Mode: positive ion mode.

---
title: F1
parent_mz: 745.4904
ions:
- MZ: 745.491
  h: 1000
  assignment: "C44H65N4O6+ precursor"
- MZ: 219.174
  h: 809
  assignment: "C15H23O+"
- MZ: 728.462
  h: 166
  assignment: "C44H62N3O6+"
- MZ: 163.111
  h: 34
  assignment: "C11H15O+"
- MZ: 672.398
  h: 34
  assignment: "C40H54N3O6+"
Call: Tentatively CC(C)(C)c1cc(Cn2c(=O)n(Cc3cc(C(C)(C)C)c(O)c(C(C)(C)C)c3)c(=O)n(Cc3cc(C(C)(C)C)c(O)c(C(C)(C)C)c3)c2=O)ccc1O (C44H61N3O6, [M+NH4]+). Class: Benzene and substituted derivatives. Retention time: 255 s.
Candidates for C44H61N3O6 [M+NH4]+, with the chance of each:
- CC(C)(C)c1cc(Cn2c(=O)n(Cc3cc(C(C)(C)C)c(O)c(C(C)(C)C)c3)c(=O)n(Cc3cc(C(C)(C)C)c(O)c(C(C)(C)C)c3)c2=O)ccc1O: 67%
- other: 33%

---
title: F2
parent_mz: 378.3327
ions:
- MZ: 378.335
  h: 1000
  assignment: "C22H45NNaO2+ precursor"
- MZ: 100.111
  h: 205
  assignment: "C6H14N+"
- MZ: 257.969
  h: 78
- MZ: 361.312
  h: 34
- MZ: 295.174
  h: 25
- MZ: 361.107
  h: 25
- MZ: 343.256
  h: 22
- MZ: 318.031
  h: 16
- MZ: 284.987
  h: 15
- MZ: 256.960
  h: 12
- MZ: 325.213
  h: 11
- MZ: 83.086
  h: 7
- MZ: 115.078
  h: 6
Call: Ion C22H45NNaO2+, likely [M+Na]+ of C22H45NO2; structure open. This ion alone may not settle the call. Retention time: 256 s.

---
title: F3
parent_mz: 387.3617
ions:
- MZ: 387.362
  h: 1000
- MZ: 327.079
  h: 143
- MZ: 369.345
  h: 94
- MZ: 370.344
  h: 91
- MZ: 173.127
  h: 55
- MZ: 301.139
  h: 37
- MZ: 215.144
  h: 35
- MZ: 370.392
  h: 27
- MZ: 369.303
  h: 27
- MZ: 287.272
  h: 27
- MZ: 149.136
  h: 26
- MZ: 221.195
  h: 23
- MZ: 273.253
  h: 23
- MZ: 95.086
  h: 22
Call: Ion formula probably C27H47O+. Retention time: 256 s.

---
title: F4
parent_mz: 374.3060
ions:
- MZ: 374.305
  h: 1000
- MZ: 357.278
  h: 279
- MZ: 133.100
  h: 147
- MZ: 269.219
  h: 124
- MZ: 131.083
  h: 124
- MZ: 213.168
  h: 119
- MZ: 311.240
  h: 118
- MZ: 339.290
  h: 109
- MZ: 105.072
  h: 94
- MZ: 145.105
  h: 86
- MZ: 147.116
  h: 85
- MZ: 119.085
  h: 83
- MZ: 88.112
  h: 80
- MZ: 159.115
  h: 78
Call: Composition C24H40NO2+; not identified further. A better scan would help confirm this. Retention time: 259 s.

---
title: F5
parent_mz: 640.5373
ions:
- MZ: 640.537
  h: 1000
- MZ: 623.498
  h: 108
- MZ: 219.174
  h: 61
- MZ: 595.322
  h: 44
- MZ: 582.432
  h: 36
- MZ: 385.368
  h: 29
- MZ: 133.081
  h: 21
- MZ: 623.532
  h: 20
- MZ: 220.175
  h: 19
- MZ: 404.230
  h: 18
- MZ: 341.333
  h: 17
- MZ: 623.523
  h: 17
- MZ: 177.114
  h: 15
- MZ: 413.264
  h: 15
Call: Ion formula probably C34H74NO9+. A better scan would help confirm this. Retention time: 260 s.

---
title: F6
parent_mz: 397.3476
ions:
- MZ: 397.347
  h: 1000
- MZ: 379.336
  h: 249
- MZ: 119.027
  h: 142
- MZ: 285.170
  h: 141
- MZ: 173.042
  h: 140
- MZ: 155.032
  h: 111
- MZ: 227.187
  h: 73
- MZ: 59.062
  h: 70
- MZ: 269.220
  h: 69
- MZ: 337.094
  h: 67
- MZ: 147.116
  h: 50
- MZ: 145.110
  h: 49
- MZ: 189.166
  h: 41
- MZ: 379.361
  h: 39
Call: Ion formula probably C28H45O+. A better scan would help confirm this. Retention time: 261 s.

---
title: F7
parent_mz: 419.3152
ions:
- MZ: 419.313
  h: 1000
  assignment: "C26H43O4+ precursor"
- MZ: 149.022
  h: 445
  assignment: "C8H5O3+"
- MZ: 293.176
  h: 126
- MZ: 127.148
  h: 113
  assignment: "C9H19+"
- MZ: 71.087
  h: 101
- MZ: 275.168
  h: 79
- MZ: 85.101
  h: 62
  assignment: "C6H13+"
- MZ: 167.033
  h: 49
  assignment: "C8H7O4+"
- MZ: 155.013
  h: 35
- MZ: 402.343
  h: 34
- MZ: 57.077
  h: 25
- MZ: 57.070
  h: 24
  assignment: "C4H9+"
- MZ: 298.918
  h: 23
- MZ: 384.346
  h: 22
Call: Ion C26H43O4+, likely [M+H]+ of C26H42O4; structure open. Class: Benzene and substituted derivatives. A better scan would help confirm this. Retention time: 262 s.
Candidates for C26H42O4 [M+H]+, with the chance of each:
- Diisononyl phthalate, CC(C)CCCCCCOC(=O)c1ccccc1C(=O)OCCCCCCC(C)C: 12%
- 2-(15-methylheptadecoxycarbonyl)benzoic acid, CCC(C)CCCCCCCCCCCCCCOC(=O)c1ccccc1C(=O)O: 11%
- 2-(16-methylheptadecoxycarbonyl)benzoic acid, CC(C)CCCCCCCCCCCCCCCOC(=O)c1ccccc1C(=O)O: 8%
- bis(4,5-dimethylheptyl) benzene-1,2-dicarboxylate, CCC(C)C(C)CCCOC(=O)c1ccccc1C(=O)OCCCC(C)C(C)CC: 6%
- CCCCCCCCCCCCOC(=O)c1ccccc1C(=O)OC(C)C(C)(C)C: 4%
- other: 59%

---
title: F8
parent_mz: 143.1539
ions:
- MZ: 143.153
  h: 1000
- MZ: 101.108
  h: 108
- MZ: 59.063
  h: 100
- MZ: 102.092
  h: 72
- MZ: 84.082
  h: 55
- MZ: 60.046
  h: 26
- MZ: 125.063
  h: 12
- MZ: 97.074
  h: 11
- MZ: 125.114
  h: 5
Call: Ion formula probably C8H19N2+. This ion alone may not settle the call. Retention time: 266 s.

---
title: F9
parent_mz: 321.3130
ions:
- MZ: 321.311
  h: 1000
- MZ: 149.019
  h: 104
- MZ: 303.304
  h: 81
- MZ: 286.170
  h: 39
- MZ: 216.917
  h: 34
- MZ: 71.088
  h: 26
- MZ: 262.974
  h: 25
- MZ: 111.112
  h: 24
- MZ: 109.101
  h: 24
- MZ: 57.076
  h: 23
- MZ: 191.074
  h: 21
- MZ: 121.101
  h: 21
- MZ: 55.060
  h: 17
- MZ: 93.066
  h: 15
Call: Fragments with one fitting formula: 121.101 C9H13+, 109.101 C8H13+. No formula scored well. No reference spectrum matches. Retention time: 273 s.

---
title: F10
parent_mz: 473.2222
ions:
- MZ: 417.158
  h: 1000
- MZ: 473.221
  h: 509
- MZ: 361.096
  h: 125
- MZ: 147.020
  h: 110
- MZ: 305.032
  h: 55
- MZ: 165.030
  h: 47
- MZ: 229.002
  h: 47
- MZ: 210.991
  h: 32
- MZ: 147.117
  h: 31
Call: Neutral losses: C4H8 to 417.158. Ranked ion formulas (unconfirmed): C23H39O6P2+, score 0.10. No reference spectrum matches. Retention time: 275 s.

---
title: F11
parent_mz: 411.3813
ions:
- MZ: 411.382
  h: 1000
  assignment: "C26H51O3+ precursor"
- MZ: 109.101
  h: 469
  assignment: "C8H13+"
- MZ: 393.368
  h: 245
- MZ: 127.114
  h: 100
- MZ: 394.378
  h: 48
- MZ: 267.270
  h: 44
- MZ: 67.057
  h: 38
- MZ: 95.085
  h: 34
  assignment: "C7H11+"
- MZ: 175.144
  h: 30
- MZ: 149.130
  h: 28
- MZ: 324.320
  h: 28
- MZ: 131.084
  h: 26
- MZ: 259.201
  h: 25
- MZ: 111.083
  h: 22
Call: Ion formula probably C26H51O3+. A better scan would help confirm this. Retention time: 278 s.

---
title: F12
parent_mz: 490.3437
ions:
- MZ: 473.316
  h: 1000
  assignment: "C29H46O3P+"
- MZ: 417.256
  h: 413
  assignment: "C25H38O3P+"
- MZ: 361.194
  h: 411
  assignment: "C21H30O3P+"
- MZ: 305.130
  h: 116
  assignment: "C17H22O3P+"
- MZ: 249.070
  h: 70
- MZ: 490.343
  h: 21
  assignment: "C29H49NO3P+ precursor"
Call: Ion formula probably C29H49NO3P+. Class: Benzene and substituted derivatives. Retention time: 281 s.
Candidates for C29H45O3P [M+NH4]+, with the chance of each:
- bis(2,4-ditert-butylphenyl) methyl phosphite, COP(Oc1ccc(C(C)(C)C)cc1C(C)(C)C)Oc1ccc(C(C)(C)C)cc1C(C)(C)C: 30%
- CC(C)(C)c1ccc(OP(C)(=O)Oc2ccc(C(C)(C)C)cc2C(C)(C)C)c(C(C)(C)C)c1: 11%
- other: 59%

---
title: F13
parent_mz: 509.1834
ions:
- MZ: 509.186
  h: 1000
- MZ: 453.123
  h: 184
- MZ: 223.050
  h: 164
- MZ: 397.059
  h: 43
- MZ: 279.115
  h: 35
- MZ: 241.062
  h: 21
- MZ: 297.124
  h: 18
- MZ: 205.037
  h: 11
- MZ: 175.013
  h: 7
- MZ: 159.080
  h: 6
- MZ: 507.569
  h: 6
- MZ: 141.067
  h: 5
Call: Likely metal adduct ion. Retention time: 283 s.

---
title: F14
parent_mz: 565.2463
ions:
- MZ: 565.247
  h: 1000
  assignment: "C29H43O7P2+ precursor"
- MZ: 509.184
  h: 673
  assignment: "C25H35O7P2+"
- MZ: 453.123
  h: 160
  assignment: "C21H27O7P2+"
- MZ: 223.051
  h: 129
  assignment: "C11H12O3P+"
- MZ: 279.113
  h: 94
  assignment: "C15H20O3P+"
- MZ: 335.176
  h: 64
  assignment: "C19H28O3P+"
- MZ: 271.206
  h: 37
  assignment: "C19H27O+"
- MZ: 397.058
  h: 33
  assignment: "C17H19O7P2+"
- MZ: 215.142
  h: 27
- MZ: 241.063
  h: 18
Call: Ion formula probably C29H43O7P2+. Retention time: 284 s.

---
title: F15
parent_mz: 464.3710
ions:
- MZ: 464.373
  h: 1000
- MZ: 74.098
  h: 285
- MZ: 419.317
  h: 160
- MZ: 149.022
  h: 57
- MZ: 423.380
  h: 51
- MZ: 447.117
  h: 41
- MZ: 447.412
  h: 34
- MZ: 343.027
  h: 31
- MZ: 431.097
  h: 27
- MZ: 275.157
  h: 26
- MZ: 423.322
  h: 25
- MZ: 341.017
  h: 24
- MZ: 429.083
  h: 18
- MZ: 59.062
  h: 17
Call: Ion formula probably C28H50NO4+. A better scan would help confirm this. Retention time: 295 s.

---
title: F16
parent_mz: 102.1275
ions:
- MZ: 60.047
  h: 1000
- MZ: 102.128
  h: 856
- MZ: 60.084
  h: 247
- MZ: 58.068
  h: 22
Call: Ion formula probably C6H16N+. Retention time: 296 s.

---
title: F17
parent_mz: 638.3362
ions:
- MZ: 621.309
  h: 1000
  assignment: "C33H51O7P2+"
- MZ: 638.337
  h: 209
  assignment: "C33H54NO7P2+ precursor"
- MZ: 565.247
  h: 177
  assignment: "C29H43O7P2+"
- MZ: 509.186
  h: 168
  assignment: "C25H35O7P2+"
- MZ: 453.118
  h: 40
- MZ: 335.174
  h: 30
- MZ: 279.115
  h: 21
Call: Ion formula probably C33H54NO7P2+. Retention time: 298 s.

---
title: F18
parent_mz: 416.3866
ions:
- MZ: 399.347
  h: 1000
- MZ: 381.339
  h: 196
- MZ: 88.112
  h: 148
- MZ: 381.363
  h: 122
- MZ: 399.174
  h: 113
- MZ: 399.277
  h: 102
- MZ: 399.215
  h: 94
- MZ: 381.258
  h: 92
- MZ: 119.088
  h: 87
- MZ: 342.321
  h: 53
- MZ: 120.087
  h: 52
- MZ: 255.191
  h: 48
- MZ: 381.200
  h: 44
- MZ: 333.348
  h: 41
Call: Ion formula probably C28H50NO+. A better scan would help confirm this. Retention time: 302 s.

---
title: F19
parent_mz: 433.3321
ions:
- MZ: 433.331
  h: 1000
  assignment: "C27H45O4+ precursor"
- MZ: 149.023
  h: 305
  assignment: "C8H5O3+"
- MZ: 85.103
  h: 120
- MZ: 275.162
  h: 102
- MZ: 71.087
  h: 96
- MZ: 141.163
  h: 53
  assignment: "C10H21+"
- MZ: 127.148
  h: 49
  assignment: "C9H19+"
- MZ: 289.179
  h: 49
  assignment: "C18H25O3+"
- MZ: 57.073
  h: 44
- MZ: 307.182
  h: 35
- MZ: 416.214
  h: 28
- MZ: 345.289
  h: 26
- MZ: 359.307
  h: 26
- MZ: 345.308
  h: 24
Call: Ion C27H45O4+, likely [M+H]+ of C27H44O4; structure open. Class: Benzene and substituted derivatives. A better scan would help confirm this. Retention time: 305 s.

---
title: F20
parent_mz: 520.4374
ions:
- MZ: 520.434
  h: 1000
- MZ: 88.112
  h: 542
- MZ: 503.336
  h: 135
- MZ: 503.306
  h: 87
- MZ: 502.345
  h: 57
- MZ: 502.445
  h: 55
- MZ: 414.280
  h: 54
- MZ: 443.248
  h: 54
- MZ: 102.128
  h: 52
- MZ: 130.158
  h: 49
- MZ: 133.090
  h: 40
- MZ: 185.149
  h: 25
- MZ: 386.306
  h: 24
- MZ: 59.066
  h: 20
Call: Fragments with one fitting formula: 130.158 C8H20N+, 102.128 C6H16N+, 88.112 C5H14N+. Ranked ion formulas (unconfirmed): C32H58NO4+, score 0.13. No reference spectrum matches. Retention time: 305 s.

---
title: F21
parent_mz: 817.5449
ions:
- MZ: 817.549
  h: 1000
  assignment: "C48H73N4O7+ precursor"
- MZ: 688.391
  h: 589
  assignment: "C40H54N3O7+"
- MZ: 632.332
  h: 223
  assignment: "C36H46N3O7+"
- MZ: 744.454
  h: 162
  assignment: "C44H62N3O7+"
- MZ: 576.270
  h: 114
  assignment: "C32H38N3O7+"
- MZ: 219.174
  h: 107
  assignment: "C15H23O+"
- MZ: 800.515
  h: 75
  assignment: "C48H70N3O7+"
- MZ: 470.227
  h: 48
  assignment: "C25H32N3O6+"
- MZ: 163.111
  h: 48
  assignment: "C11H15O+"
- MZ: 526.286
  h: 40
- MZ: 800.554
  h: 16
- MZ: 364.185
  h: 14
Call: Ion formula probably C48H73N4O7+. A better scan would help confirm this. Retention time: 306 s.

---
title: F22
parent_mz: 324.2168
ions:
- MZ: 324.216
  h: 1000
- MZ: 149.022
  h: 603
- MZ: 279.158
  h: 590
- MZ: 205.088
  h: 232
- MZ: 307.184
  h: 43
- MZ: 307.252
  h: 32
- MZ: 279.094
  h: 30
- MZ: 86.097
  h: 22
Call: Composition C18H30NO4+; not identified further. A better scan would help confirm this. Retention time: 312 s.

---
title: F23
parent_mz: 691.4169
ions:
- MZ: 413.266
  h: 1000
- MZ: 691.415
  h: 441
  assignment: "C40H60NaO8+ precursor"
- MZ: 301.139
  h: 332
  assignment: "C16H22NaO4+"
- MZ: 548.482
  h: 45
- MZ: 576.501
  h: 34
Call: Ion formula probably C40H60NaO8+. Retention time: 314 s.

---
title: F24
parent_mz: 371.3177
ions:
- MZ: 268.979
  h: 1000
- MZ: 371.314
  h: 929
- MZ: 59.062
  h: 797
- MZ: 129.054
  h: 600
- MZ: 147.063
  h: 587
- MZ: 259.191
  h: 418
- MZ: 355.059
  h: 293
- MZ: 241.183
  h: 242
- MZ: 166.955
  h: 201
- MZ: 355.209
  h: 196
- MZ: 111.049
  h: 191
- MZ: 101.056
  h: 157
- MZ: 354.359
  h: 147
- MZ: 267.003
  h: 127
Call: Ion formula probably C22H43O4+. A better scan would help confirm this. Retention time: 315 s.

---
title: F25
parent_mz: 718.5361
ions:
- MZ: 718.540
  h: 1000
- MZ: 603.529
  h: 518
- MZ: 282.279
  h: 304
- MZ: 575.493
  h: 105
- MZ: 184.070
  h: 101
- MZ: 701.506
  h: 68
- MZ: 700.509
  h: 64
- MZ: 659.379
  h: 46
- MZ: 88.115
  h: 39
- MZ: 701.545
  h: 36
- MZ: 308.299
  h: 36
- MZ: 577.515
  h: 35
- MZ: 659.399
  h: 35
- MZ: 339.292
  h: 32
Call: Composition C39H77NO8P+; not identified further. A better scan would help confirm this. Retention time: 323 s.

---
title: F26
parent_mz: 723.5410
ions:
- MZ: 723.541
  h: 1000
  assignment: "C39H77N2NaO6P+ precursor"
- MZ: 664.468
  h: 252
  assignment: "C36H68NNaO6P+"
- MZ: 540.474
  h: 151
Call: Tentatively the lipid SM 34:2;O2 (C39H77N2O6P, [M+Na]+). Retention time: 323 s.

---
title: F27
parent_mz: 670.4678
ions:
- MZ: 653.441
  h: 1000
  assignment: "C40H61O7+"
- MZ: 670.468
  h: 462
  assignment: "C40H64NO7+ precursor"
- MZ: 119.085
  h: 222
  assignment: "C9H11+"
- MZ: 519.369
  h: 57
  assignment: "C31H51O6+"
- MZ: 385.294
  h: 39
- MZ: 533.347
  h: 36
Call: Ion C40H64NO7+, likely [M+NH4]+ of C40H60O7; structure open. A better scan would help confirm this. Retention time: 325 s.
Candidates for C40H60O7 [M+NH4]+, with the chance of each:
- CCCCCCCCCCCCCCCCCC(=O)OCC(O)C1OC(c2ccc(C)cc2)OC2COC(c3ccc(C)cc3)OC21: 30%
- other: 70%

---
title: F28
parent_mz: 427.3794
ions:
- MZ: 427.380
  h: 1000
  assignment: "C26H51O4+ precursor"
- MZ: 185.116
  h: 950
  assignment: "C10H17O3+"
- MZ: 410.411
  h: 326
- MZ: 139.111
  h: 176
  assignment: "C9H15O+"
- MZ: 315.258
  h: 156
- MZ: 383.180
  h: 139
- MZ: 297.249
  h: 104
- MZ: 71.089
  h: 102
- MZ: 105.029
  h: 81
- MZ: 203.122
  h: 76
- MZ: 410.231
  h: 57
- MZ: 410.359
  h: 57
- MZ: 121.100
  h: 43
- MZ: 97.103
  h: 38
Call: Ion C26H51O4+, likely [M+H]+ of C26H50O4; structure open. Class: Fatty Acyls. A better scan would help confirm this. Retention time: 332 s.
Candidates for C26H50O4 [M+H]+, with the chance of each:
- Dioctyl sebacate, CCCCCCCCOC(=O)CCCCCCCCC(=O)OCCCCCCCC: 29%
- bis (2ethylhexyl) sebacate, CCCCC(CC)COC(=O)CCCCCCCCC(=O)OCC(CC)CCCC: 11%
- bis(2-ethylhexyl) 2-methylnonanedioate, CCCCC(CC)COC(=O)CCCCCCC(C)C(=O)OCC(CC)CCCC: 5%
- 10-O-(2-ethylhexyl) 1-O-octyl decanedioate, CCCCCCCCOC(=O)CCCCCCCCC(=O)OCC(CC)CCCC: 4%
- other: 51%

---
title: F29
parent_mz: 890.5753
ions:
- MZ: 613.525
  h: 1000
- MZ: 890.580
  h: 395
  assignment: "C46H85NO13P+ precursor"
- MZ: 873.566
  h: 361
  assignment: "C46H84NO12P+•"
- MZ: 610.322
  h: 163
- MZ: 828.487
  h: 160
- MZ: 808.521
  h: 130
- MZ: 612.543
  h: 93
  assignment: "C37H75NO3P+"
- MZ: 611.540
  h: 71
  assignment: "C41H71O3+"
- MZ: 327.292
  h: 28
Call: Ion formula probably C46H85NO13P+. This ion alone may not settle the call. Retention time: 337 s.

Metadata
Organism: Mus musculus
Time: 16 weeks of age
Material: sciatic nerve
Strain: C57BL/6
Treatment: control diet
Title: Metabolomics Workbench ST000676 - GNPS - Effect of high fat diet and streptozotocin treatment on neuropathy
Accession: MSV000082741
